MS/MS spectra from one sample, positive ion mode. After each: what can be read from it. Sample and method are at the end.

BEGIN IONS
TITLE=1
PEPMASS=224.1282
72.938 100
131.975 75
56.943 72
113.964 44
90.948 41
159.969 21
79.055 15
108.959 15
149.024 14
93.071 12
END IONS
Tentative composition C12H18NO3+. The call may need more than this one scan. Some main peaks are unassigned, so the spectrum may be mixed. tR 3.7 min.

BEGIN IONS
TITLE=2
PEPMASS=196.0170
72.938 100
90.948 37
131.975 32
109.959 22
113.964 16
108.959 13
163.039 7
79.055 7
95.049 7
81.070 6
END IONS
Reads as inorganic or metal-containing ion. tR 4.3 min.

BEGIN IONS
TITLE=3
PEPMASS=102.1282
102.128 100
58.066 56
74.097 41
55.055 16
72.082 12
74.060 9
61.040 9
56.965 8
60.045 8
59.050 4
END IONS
Tentatively Triethylamine, CCN(CC)CC (C6H15N, [M+H]+). Likely class: Organonitrogen compounds. tR 4.8 min.
Ranked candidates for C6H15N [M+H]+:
  Triethylamine, CCN(CC)CC 57%
  something else 43%
Peak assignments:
  55.055 = C4H7+
  58.066 = C3H8N+
  72.082 = C4H10N+
  74.097 = C4H12N+
  102.128 = C6H16N+ (precursor)

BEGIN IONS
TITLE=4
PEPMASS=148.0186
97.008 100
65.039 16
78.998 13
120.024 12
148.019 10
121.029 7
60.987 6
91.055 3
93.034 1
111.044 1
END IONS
Tentative composition C11H2N+. May be an in-source fragment. tR 5.3 min.

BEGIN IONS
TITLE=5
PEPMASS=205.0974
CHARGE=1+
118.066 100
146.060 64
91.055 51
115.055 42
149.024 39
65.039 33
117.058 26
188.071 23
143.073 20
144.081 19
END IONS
[M+H]+ of C11H12N2O2, probably Tryptophan, NC(Cc1c[nH]c2ccccc12)C(=O)O. Likely class: Indoles and derivatives. tR 5.2 min.
Ranked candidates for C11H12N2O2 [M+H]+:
  Tryptophan, NC(Cc1c[nH]c2ccccc12)C(=O)O 81%
  something else 19%
Peak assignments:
  65.039 = C5H5+
  91.055 = C7H7+
  115.055 = C9H7+
  117.058 = C8H7N+•
  118.066 = C8H8N+
  143.073 = C10H9N+•
  144.081 = C10H10N+
  146.060 = C9H8NO+
  188.071 = C11H10NO2+

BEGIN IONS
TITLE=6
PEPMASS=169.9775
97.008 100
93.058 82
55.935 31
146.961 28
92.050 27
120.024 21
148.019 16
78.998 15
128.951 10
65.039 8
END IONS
Unknown. tR 5.7 min.

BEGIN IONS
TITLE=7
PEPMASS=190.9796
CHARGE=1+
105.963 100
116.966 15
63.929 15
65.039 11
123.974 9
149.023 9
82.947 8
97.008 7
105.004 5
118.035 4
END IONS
Likely calcium adduct ion: CaC3H7N2O3S+. tR 6.9 min.

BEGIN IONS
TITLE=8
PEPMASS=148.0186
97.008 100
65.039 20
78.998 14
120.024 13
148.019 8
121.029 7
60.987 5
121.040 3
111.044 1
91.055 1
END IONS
Tentative composition C11H2N+. May be an in-source fragment. tR 6.2 min.

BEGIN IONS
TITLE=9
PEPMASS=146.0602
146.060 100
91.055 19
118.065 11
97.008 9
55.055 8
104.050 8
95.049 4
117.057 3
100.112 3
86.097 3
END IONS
The ion is C9H8NO+. tR 5.8 min.

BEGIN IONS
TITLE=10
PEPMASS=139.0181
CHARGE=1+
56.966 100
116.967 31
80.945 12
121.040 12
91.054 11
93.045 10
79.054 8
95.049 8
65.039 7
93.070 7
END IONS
Small ions: 65.039 C5H5+. tR 4.7 min.

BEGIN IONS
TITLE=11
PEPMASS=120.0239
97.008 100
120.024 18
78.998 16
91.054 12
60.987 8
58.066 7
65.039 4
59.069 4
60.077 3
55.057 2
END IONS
No confident match or formula. tR 6.2 min.

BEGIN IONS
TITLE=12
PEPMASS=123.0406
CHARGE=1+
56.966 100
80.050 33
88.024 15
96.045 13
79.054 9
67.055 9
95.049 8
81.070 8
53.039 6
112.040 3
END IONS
Small ions: 67.055 C5H7+. tR 6.2 min.

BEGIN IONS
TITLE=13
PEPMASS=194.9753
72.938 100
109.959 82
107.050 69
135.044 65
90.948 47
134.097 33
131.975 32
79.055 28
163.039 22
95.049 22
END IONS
Unassigned. tR 5.1 min.

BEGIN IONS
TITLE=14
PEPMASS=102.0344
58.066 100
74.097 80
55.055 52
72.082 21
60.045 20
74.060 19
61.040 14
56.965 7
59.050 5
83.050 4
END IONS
Not annotated. tR 5.2 min.

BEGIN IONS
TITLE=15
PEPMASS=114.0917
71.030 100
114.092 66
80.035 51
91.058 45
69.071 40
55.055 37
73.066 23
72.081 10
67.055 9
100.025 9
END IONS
The ion is C6H12NO+. Some main peaks are unassigned, so the spectrum may be mixed. tR 5.2 min.

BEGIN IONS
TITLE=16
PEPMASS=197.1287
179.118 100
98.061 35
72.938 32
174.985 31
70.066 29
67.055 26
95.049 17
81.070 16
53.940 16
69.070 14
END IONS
Tentative composition C10H17N2O2+. tR 6.5 min.
Peak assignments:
  67.055 = C5H7+
  69.070 = C5H9+
  70.066 = C4H8N+
  81.070 = C6H9+
  95.049 = C6H7O+
  98.061 = C5H8NO+
  179.118 = C10H15N2O+

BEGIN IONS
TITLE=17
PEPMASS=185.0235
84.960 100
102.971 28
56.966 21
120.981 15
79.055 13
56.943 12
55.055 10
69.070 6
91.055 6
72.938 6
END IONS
No confident match or formula. tR 6.1 min.

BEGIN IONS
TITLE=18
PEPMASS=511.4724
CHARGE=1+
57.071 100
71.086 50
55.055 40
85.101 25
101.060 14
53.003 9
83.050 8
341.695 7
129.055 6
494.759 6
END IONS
Tentative composition C32H63O4+. Likely class: Fatty Acyls. tR 4.7 min.
Peak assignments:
  53.003 = C3HO+
  55.055 = C4H7+
  57.071 = C4H9+
  71.086 = C5H11+
  83.050 = C5H7O+
  85.101 = C6H13+
  101.060 = C5H9O2+
  129.055 = C6H9O3+

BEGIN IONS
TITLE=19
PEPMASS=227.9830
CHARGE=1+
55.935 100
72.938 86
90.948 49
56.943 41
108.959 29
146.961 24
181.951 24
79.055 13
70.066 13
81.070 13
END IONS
Reads as inorganic or metal-containing ion. tR 4.5 min.

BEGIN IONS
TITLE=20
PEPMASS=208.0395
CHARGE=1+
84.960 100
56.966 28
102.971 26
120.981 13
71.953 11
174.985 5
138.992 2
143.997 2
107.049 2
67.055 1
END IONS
Reads as inorganic or metal-containing ion. tR 6.9 min.

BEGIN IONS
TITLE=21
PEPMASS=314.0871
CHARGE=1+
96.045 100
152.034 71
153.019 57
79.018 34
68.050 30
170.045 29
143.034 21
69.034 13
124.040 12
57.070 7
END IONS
C13H16NO8+; most likely C13H15NO8 as [M+H]+. No structure assigned. tR 4.1 min.
Peak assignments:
  57.070 = C4H9+
  68.050 = C4H6N+
  69.034 = C4H5O+
  79.018 = C5H3O+
  96.045 = C5H6NO+
  124.040 = C6H6NO2+
  143.034 = C6H7O4+
  152.034 = C7H6NO3+
  153.019 = C7H5O4+
  170.045 = C7H8NO4+

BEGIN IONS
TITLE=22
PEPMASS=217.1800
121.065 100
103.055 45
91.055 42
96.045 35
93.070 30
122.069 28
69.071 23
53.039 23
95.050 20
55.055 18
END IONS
Tentative composition C12H25O3+. tR 4.4 min.

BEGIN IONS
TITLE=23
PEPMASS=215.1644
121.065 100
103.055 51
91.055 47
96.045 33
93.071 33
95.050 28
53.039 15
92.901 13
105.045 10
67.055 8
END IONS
The ion is C12H23O3+. A better scan would help confirm this. tR 4.4 min.
Peak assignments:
  53.039 = C4H5+
  67.055 = C5H7+
  91.055 = C7H7+
  93.071 = C7H9+
  95.050 = C6H7O+
  103.055 = C8H7+

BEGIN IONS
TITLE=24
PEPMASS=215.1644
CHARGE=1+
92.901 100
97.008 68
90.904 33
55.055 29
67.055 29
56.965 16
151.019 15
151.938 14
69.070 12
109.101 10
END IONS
The ion is C12H23O3+. A better scan would help confirm this. Some main peaks are unassigned, so the spectrum may be mixed. tR 5.5 min.

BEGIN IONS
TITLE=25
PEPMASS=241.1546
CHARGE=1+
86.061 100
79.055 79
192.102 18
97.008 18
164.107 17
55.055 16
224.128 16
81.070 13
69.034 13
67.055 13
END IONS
Tentative composition C12H21N2O3+. tR 3.7 min.
Peak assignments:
  55.055 = C4H7+
  67.055 = C5H7+
  69.034 = C4H5O+
  79.055 = C6H7+
  81.070 = C6H9+
  86.061 = C4H8NO+
  164.107 = C10H14NO+
  192.102 = C11H14NO2+
  224.128 = C12H18NO3+

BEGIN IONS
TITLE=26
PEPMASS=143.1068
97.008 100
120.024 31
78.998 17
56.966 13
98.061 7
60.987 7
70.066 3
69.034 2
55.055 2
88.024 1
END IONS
Tentative composition C8H15O2+. The call may need more than this one scan. Some main peaks are unassigned, so the spectrum may be mixed. tR 6.9 min.

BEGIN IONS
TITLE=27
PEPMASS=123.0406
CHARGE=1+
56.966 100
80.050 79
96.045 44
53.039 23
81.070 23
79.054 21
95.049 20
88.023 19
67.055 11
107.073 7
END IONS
Small ions: 67.055 C5H7+, 53.039 C4H5+. tR 5.8 min.

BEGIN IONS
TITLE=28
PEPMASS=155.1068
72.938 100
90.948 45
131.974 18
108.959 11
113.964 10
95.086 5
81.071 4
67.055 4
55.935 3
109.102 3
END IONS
C9H15O2+; most likely C9H14O2 as [M+H]+. No structure assigned. Some main peaks are unassigned, so the spectrum may be mixed. tR 4.0 min.

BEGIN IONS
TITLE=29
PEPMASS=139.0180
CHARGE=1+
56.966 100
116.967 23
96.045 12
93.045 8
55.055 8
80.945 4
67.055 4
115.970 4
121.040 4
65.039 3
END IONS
Small ions: 93.045 C5H5N2+, 55.055 C4H7+. tR 6.1 min.

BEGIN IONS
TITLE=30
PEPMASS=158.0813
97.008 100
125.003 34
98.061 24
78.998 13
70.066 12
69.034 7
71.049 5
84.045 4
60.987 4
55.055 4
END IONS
Tentative composition C7H12NO3+. The call may need more than this one scan. Some main peaks are unassigned, so the spectrum may be mixed. tR 4.9 min.

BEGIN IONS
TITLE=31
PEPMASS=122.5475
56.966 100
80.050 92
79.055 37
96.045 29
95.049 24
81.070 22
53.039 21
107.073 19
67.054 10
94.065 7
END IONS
Unassigned. tR 7.0 min.

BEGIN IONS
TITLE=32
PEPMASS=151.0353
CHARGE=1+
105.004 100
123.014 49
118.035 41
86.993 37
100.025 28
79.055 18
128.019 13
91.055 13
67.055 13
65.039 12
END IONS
Small ions: 67.055 C5H7+, 65.039 C5H5+. tR 4.2 min.

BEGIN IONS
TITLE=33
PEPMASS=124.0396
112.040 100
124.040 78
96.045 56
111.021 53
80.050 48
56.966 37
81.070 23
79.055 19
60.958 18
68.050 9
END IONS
C6H6NO2+; most likely C6H5NO2 as [M+H]+. No structure assigned. Likely class: Pyridines and derivatives. tR 3.8 min.
Ranked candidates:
  nicotinic acid, O=C(O)c1cccnc1 as [M+H]+ 19%
  1-(hydroxymethyl)pyrrole-2-carboxylic acid, O=C(O)c1cccn1CO as [M+H-H2O]+ 3%
  something else 78%
Peak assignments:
  68.050 = C4H6N+
  80.050 = C5H6N+
  96.045 = C5H6NO+
  124.040 = C6H6NO2+ (precursor)

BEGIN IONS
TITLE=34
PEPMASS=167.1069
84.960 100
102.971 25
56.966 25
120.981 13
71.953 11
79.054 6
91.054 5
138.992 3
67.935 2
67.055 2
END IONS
Tentative composition C10H15O2+. The call may need more than this one scan. Some main peaks are unassigned, so the spectrum may be mixed. tR 5.0 min.

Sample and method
MS platform: Thermo-Fisher Q-Orbitrap MS/MS
Preparation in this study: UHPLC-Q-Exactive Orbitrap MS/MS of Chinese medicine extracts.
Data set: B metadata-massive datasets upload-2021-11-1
